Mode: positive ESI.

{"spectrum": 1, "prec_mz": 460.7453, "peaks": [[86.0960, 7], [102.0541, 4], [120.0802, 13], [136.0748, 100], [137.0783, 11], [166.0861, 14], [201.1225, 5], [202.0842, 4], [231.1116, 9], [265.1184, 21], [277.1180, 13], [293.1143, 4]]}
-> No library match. No formula scored well. Low-mass fragments fit 166.0861 C9H12NO2+, 136.0748 C8H10NO+, 86.0960 C5H12N+. Commonly read as 136.0748 (tyrosine immonium), though other structures fit. Elutes at 184 s.

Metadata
Source: Mus musculus
MS platform: impact
Preparation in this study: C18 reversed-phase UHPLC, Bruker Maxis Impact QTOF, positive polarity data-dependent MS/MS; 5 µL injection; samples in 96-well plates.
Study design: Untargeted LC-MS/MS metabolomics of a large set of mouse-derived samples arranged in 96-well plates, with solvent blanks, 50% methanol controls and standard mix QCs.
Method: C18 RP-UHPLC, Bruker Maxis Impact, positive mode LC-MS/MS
